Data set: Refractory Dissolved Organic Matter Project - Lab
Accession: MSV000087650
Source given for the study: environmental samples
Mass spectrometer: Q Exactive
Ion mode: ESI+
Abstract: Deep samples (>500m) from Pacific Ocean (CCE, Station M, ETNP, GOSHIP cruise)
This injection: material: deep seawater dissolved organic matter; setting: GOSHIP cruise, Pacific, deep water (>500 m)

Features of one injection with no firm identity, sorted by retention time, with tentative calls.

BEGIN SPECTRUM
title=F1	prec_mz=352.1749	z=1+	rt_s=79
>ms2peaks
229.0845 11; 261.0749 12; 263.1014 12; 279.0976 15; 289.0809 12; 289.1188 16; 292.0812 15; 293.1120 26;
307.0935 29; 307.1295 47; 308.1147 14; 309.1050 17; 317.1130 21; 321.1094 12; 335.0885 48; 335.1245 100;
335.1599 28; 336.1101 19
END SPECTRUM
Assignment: Likely metal adduct ion. This scan alone may not settle the call.

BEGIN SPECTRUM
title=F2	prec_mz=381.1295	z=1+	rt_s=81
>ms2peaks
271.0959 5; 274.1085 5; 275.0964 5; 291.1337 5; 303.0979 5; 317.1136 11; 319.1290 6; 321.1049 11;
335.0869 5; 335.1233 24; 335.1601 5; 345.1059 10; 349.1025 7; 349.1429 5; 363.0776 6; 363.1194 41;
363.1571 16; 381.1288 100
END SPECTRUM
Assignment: Likely metal adduct ion.

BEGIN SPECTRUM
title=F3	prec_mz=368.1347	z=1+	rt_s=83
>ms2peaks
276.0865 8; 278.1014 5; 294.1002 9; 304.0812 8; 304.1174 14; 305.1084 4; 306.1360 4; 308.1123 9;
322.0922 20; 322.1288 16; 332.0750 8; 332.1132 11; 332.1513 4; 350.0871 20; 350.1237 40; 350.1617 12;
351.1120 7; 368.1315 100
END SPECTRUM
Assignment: Likely metal adduct ion. This scan alone may not settle the call.

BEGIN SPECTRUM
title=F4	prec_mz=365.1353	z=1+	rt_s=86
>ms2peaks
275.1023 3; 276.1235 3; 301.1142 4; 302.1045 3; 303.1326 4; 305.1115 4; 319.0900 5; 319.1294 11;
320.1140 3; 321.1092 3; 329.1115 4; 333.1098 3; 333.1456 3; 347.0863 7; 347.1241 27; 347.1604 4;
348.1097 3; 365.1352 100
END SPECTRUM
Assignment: Likely metal adduct ion.

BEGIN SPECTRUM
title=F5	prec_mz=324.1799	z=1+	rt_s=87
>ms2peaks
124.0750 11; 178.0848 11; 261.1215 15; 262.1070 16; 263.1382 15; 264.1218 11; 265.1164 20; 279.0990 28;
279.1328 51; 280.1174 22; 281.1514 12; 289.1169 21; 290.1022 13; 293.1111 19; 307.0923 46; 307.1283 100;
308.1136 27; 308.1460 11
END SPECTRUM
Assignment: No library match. No confident formula. Small ions: 124.0750 C7H10NO+.

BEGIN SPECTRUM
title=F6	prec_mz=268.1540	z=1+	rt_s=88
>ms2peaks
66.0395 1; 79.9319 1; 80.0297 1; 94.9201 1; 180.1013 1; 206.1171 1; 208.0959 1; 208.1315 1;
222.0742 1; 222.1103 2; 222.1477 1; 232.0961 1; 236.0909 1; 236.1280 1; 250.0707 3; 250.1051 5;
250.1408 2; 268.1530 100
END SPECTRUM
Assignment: Ion formula probably C14H22NO4+. This scan alone may not settle the call.

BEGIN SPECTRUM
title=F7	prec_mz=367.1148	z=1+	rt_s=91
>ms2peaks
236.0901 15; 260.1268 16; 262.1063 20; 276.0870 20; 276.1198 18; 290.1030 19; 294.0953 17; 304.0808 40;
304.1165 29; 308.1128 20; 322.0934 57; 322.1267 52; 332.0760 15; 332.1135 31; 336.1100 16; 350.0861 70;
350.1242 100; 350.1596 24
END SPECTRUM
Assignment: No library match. No confident formula. Neutral losses: H2O + NH3 to 332.0760, CH3NO to 322.0934.

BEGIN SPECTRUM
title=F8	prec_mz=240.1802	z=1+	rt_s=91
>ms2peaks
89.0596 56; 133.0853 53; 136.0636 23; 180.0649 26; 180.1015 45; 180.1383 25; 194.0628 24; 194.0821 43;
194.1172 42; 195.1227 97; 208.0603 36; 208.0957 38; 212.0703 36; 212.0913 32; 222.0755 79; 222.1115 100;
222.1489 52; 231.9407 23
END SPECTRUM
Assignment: The ion is C10H26NO5+. This scan alone may not settle the call.

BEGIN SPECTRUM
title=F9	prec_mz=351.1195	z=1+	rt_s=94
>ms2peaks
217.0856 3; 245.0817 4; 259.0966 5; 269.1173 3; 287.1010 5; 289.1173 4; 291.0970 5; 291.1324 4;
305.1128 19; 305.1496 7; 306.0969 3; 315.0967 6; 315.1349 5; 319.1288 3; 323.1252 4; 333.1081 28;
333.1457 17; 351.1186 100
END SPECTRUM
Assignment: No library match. No confident formula. Neutral losses: H2O to 333.1081, 2 H2O to 315.0967, CH2O2 to 305.1128, C2H4O2 to 291.0970.

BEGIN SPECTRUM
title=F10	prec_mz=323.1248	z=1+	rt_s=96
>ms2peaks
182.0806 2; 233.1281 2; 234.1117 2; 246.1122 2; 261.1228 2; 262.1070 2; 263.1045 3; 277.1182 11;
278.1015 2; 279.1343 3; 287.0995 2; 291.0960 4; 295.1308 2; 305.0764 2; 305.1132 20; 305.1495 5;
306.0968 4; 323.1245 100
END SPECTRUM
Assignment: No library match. No confident formula. Neutral losses: NH3 to 306.0968, H2O to 305.1132, CO2 to 279.1343, CH2O2 to 277.1182.

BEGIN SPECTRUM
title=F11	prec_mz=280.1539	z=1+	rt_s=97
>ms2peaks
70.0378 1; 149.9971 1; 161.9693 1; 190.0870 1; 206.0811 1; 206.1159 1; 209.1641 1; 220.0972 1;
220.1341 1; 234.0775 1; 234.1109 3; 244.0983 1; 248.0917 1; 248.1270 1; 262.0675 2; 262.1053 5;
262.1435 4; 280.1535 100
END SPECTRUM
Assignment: Ion formula probably C15H22NO4+. This ion alone may not settle the call.

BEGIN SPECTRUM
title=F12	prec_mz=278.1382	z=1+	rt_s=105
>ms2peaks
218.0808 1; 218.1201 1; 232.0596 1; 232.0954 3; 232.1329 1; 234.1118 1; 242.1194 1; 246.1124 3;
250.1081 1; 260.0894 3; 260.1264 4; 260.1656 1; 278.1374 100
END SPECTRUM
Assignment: Ion formula probably C15H20NO4+.

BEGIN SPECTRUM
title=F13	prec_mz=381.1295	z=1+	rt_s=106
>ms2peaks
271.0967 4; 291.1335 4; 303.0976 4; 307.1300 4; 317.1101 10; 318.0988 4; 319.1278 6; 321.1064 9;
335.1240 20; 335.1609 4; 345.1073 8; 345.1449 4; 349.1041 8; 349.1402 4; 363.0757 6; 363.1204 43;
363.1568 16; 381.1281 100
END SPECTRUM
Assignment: Likely metal adduct ion.

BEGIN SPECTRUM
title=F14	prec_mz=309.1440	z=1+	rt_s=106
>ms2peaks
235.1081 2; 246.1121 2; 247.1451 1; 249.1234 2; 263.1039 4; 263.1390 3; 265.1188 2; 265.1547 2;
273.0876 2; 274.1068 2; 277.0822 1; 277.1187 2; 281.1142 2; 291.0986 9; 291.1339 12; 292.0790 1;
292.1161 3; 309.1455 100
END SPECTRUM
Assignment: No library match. No confident formula. Neutral losses: NH3 to 292.1161, H2O to 291.1339, CH2O2 to 263.1390, C2H4O2 to 249.1234.

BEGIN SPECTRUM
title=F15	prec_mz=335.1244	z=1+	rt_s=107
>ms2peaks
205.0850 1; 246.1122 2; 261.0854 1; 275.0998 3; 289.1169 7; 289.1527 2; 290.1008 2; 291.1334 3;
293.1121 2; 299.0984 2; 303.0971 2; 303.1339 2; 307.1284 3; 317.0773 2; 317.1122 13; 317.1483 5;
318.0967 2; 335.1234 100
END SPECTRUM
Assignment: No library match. No confident formula. Neutral losses: H2O to 317.1122, CO to 307.1284, CH4O to 303.0971, CO2 to 291.1334.

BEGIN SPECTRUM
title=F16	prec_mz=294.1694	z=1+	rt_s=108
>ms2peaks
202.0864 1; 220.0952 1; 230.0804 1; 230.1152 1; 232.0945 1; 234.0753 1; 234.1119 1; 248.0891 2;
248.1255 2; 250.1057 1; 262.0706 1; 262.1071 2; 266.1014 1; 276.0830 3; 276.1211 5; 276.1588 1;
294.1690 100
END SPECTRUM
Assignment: Likely metal adduct ion. This scan alone may not settle the call.

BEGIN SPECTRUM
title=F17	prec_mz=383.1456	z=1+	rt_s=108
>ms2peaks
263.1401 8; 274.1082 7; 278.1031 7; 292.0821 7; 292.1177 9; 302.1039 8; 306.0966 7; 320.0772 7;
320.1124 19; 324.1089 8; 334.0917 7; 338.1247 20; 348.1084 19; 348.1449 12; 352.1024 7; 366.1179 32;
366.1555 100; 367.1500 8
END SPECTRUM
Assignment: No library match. No confident formula. Neutral losses: NH3 to 366.1179, H2O + NH3 to 348.1084.

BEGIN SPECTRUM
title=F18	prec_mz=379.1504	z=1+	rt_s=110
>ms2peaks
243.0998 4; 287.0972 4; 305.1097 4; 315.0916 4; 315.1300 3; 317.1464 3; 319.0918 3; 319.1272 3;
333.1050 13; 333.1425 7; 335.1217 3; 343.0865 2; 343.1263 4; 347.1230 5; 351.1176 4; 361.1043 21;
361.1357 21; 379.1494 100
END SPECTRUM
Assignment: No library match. No confident formula. Neutral losses: C2H4 to 351.1176, CH4O to 347.1230.

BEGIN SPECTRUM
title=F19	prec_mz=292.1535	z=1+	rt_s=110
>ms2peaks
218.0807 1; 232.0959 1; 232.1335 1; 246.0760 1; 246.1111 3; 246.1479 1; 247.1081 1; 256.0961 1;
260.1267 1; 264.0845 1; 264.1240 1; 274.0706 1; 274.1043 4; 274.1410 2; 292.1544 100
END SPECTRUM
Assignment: Ion formula probably C16H22NO4+. This spectrum alone may not be enough to confirm it.

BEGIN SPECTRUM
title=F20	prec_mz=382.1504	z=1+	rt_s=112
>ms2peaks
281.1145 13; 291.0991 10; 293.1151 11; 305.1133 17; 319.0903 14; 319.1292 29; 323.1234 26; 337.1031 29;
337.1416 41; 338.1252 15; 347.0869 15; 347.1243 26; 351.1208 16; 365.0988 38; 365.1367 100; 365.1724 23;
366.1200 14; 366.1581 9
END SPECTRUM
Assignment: Likely metal adduct ion. This scan alone may not settle the call.

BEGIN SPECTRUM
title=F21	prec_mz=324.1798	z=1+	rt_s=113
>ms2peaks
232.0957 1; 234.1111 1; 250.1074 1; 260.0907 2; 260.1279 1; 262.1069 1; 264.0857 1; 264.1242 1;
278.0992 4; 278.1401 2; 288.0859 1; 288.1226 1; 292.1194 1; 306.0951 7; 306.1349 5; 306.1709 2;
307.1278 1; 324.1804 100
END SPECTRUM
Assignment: Ion formula probably C17H26NO5+. This ion alone may not settle the call.

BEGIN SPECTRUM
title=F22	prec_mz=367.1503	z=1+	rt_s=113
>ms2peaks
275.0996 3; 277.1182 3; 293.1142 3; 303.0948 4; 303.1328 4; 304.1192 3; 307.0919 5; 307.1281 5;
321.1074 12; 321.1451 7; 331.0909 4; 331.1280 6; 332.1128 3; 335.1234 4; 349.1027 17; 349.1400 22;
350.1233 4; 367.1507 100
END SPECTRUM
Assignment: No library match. No confident formula. Neutral losses: H2O to 349.1400, 2 H2O to 331.1280, CH2O2 to 321.1451, C2H6O to 321.1074.

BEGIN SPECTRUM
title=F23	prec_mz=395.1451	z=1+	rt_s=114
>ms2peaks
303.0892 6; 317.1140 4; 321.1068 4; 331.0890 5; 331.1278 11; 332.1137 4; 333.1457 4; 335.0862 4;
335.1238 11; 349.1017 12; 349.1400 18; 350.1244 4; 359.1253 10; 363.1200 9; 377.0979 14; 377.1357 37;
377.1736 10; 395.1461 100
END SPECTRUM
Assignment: Likely metal adduct ion.

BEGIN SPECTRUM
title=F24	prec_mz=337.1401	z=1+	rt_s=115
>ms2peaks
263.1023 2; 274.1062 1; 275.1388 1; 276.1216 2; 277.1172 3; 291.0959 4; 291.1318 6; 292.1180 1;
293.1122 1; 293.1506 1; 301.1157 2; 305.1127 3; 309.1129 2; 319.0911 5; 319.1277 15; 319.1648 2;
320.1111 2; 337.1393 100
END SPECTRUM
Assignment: Ion formula probably C16H21N2O6+.
Peaks:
  263.1023 C13H15N2O4+ (C3H6O2 lost)
  274.1062 C15H16NO4+ (CH5NO2 lost)
  276.1216 C15H18NO4+ (CH3NO2 lost)
  277.1172 C14H17N2O4+ (C2H4O2 lost)
  291.0959 C14H15N2O5+ (C2H6O lost)
  291.1318 C15H19N2O4+ (CH2O2 lost)
  293.1122 C14H17N2O5+ (C2H4O lost)
  305.1127 C15H17N2O5+ (CH4O lost)
  319.1277 C16H19N2O5+ (H2O lost)
  320.1111 C16H18NO6+ (NH3 lost)
  337.1393 precursor

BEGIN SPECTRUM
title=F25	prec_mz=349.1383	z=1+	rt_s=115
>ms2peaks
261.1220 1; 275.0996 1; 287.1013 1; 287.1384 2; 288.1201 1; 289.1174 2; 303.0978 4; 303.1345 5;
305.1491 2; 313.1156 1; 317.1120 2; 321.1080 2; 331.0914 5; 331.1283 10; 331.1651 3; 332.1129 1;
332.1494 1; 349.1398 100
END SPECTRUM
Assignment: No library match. No confident formula. Neutral losses: CH4O to 317.1120, 2 H2O to 313.1156, C2H4O2 to 289.1174.
